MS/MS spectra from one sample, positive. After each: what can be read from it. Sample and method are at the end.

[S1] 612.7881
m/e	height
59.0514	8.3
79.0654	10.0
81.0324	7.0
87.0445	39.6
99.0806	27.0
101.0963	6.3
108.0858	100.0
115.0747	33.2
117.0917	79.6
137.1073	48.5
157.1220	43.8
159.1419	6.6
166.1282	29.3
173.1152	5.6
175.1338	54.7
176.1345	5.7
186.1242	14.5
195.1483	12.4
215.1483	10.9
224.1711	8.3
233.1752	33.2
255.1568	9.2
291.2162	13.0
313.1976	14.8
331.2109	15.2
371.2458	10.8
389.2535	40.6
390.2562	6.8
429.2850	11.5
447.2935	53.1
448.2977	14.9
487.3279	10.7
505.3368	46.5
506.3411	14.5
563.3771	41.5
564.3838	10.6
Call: Low-mass fragments fit 137.1073 C8H13N2+, 117.0917 C6H13O2+, 87.0445 C4H7O2+. tR 11.2 min.

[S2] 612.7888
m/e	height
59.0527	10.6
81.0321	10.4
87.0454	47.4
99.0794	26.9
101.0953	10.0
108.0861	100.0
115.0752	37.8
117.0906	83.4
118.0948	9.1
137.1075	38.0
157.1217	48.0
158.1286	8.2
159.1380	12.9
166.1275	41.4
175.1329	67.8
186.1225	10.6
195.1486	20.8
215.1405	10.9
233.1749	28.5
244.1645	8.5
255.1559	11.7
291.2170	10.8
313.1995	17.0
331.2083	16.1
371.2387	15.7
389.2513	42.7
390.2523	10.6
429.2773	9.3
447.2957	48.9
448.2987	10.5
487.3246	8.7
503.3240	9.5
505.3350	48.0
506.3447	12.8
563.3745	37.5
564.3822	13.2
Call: Low-mass fragments fit 158.1286 C7H16N3O+, 137.1075 C8H13N2+, 87.0454 C4H7O2+. tR 11.2 min.

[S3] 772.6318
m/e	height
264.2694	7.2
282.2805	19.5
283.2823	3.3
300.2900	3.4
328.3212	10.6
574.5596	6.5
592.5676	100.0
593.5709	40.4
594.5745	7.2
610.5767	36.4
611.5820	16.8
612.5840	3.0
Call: Likely formula C44H85NO9 ([M+H]+, ion C44H86NO9+). Class: Sphingolipids. tR 11.2 min.
Peaks:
- m/z 610.5767 C38H76NO4+
- m/z 592.5676 C38H74NO3+
- m/z 574.5596 C38H72NO2+
- m/z 328.3212 C20H42NO2+
- m/z 282.2805 C18H36NO+
- m/z 264.2694 C18H34N+

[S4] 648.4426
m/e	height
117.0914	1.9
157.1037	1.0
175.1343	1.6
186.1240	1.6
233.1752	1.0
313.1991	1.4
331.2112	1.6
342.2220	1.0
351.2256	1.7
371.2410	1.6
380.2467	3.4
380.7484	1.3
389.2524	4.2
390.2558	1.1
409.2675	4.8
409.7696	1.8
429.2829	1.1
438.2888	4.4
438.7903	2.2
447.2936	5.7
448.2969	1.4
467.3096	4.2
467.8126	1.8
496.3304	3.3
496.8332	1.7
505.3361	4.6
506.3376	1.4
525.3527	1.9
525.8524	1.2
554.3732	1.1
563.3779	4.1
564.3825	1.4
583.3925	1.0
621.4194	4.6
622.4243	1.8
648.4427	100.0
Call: Ion formula probably C39H63NNaO3S+. This scan alone may not settle the call. tR 11.3 min.
Peaks:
- m/z 648.4427 C39H63NNaO3S+ precursor
- m/z 621.4194 C37H60NNaO3S+•
- m/z 525.3527 C37H49S+
- m/z 505.3361 C31H48NNaOS+•
- m/z 409.2675 C23H39NO3S+•
- m/z 389.2524 C24H37O2S+
- m/z 351.2256 C20H33NO2S+•
- m/z 331.2112 C21H31OS+
- m/z 313.1991 C21H29S+
- m/z 175.1343 C9H19O3+
- m/z 117.0914 C6H13O2+

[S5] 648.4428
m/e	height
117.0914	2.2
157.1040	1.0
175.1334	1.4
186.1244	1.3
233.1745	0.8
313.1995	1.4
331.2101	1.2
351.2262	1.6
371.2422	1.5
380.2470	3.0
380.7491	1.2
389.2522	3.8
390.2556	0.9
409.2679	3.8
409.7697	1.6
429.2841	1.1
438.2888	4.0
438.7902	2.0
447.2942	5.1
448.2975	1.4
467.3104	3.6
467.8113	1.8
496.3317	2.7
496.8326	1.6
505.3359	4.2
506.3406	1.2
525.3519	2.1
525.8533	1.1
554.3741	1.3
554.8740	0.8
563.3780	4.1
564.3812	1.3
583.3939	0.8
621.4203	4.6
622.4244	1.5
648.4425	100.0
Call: Ion formula probably C39H63NNaO3S+. This scan alone may not settle the call. tR 11.3 min.
Peaks:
- m/z 648.4425 C39H63NNaO3S+ precursor
- m/z 621.4203 C37H60NNaO3S+•
- m/z 554.3741 C33H55NaO3S+•
- m/z 505.3359 C31H48NNaOS+•
- m/z 429.2841 C27H41O2S+
- m/z 409.2679 C23H39NO3S+•
- m/z 389.2522 C24H37O2S+
- m/z 371.2422 C24H35OS+
- m/z 331.2101 C21H31OS+
- m/z 313.1995 C21H29S+
- m/z 175.1334 C9H19O3+
- m/z 157.1040 C9H17S+
- m/z 117.0914 C6H13O2+

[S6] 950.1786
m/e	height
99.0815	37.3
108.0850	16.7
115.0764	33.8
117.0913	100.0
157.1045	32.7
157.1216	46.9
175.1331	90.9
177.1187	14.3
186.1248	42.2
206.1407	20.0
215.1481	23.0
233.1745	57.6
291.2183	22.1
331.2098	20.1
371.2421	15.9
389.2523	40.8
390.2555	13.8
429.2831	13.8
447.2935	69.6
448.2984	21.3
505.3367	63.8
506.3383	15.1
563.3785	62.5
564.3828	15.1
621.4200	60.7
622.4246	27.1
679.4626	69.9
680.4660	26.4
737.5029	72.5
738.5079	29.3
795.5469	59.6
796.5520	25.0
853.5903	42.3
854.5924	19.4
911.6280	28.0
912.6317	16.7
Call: Low-mass fragments fit 115.0764 C6H11O2+, 99.0815 C6H11O+. tR 11.4 min.

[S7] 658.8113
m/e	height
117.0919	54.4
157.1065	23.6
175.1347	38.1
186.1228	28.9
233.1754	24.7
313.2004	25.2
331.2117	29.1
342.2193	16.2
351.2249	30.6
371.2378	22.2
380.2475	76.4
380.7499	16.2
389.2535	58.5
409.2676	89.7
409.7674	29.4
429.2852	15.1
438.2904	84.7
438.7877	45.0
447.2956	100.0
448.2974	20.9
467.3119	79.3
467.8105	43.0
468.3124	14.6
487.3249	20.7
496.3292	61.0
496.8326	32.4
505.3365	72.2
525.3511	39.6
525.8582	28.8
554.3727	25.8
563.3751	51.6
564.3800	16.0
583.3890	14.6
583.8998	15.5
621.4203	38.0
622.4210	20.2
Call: Low-mass fragments fit 117.0919 C6H13O2+. tR 11.5 min.

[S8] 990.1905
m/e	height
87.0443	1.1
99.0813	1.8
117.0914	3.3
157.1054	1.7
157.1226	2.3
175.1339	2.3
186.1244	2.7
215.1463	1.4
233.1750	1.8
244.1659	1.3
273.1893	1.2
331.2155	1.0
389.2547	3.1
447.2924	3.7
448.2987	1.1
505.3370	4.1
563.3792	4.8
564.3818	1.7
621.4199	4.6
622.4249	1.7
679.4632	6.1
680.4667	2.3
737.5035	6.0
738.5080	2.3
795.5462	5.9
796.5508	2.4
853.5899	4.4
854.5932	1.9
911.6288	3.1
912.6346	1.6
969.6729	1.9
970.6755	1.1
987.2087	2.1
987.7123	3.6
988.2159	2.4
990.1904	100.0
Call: Low-mass fragments fit 99.0813 C6H11O+, 87.0443 C4H7O2+. tR 11.6 min.

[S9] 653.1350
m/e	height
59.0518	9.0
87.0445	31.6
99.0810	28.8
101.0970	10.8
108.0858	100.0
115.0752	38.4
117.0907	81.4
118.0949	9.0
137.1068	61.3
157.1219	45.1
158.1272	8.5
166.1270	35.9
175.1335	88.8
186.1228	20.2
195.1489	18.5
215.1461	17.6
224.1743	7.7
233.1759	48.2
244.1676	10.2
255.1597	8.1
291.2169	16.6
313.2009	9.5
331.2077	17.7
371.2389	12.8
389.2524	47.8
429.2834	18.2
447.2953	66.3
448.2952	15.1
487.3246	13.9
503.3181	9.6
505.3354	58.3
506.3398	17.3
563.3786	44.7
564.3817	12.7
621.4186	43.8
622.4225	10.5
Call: Low-mass fragments fit 101.0970 C6H13O+, 99.0810 C6H11O+, 87.0445 C4H7O2+. tR 11.6 min.

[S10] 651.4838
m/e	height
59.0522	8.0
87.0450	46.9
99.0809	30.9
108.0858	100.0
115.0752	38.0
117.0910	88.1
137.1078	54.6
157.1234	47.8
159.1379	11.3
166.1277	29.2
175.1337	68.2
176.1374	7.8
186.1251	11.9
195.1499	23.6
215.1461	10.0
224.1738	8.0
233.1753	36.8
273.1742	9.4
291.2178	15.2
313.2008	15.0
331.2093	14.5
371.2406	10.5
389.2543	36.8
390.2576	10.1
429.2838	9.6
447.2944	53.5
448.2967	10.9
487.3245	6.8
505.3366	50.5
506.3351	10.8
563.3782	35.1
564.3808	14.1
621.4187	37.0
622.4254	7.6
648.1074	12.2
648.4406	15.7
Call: Low-mass fragments fit 157.1234 C9H17O2+, 137.1078 C8H13N2+, 87.0450 C4H7O2+. tR 11.6 min.

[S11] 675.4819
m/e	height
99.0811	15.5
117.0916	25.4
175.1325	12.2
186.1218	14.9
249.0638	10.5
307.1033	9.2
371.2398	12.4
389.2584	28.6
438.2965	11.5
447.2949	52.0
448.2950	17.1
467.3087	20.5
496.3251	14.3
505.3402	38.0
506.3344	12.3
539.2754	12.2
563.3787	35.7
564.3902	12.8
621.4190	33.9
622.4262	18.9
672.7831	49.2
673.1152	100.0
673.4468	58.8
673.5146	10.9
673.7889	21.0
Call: Low-mass fragments fit 117.0916 C6H13O2+, 99.0811 C6H11O+. tR 11.7 min.

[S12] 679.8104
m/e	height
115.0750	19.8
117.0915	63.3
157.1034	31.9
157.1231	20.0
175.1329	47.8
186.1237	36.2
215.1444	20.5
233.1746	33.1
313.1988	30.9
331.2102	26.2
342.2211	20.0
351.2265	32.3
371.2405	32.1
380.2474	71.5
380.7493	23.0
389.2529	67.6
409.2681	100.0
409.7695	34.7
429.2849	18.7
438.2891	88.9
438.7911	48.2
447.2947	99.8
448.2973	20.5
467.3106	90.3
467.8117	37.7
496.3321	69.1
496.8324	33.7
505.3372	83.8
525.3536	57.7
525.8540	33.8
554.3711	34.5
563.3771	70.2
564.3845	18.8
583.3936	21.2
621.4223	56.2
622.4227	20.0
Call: Low-mass fragments fit 157.1231 C9H17O2+. tR 11.8 min.

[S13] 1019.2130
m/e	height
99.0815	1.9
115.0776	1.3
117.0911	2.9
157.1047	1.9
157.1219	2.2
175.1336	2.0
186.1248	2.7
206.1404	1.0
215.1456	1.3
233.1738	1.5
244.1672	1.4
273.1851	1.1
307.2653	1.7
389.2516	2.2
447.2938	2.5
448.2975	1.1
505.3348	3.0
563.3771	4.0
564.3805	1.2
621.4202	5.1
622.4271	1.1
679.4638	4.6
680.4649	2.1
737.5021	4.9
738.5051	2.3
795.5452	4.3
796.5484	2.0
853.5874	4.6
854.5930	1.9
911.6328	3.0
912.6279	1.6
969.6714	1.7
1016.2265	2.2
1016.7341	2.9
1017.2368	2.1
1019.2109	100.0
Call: Low-mass fragments fit 99.0815 C6H11O+. tR 11.9 min.

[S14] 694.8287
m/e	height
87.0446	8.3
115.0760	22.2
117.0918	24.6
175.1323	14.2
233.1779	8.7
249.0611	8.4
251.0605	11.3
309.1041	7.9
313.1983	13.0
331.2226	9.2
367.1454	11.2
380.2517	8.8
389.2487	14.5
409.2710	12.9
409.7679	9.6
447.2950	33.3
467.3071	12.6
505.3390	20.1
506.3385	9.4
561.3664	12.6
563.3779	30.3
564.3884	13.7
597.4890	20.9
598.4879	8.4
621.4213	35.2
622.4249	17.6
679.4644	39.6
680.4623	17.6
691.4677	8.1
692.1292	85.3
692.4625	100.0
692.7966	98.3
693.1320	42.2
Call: Low-mass fragments fit 117.0918 C6H13O2+, 115.0760 C6H11O2+, 87.0446 C4H7O2+. tR 11.9 min.

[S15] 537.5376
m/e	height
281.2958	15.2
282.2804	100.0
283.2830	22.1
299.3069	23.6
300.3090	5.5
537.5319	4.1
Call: [M+H]+ of C34H68N2O2; a weak lead is N-[2-(hexadecanoylamino)ethyl]hexadecanamide, CCCCCCCCCCCCCCCC(=O)NCCNC(=O)CCCCCCCCCCCCCCC or something close to it. Class: Fatty Acyls. tR 12.0 min.
Peaks:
- m/z 537.5319 C34H69N2O2+ precursor
- m/z 299.3069 C18H39N2O+
- m/z 282.2804 C18H36NO+
- m/z 281.2958 C18H37N2+
Candidates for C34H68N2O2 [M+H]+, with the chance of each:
- N-[2-(hexadecanoylamino)ethyl]hexadecanamide, CCCCCCCCCCCCCCCC(=O)NCCNC(=O)CCCCCCCCCCCCCCC, p=68%
- something else, p=32%

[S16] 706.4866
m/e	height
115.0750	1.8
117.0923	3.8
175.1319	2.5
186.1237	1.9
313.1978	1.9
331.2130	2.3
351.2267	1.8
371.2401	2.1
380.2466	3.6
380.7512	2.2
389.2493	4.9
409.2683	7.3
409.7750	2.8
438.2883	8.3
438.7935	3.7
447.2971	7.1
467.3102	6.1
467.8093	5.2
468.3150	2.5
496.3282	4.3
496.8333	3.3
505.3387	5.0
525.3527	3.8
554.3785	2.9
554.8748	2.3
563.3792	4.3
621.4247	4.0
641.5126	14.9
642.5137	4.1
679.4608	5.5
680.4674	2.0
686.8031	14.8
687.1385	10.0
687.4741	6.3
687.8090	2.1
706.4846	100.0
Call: Ion formula probably C40H69NO7P+. This scan alone may not settle the call. tR 12.0 min.

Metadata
Source given for the study: food metagenome
Mass spectrometer: maXis
Material: food and beverage
Extract: ethanol
Method: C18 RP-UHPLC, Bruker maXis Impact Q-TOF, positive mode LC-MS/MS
Project: Global Foodomics dataset 3500
Tags: food
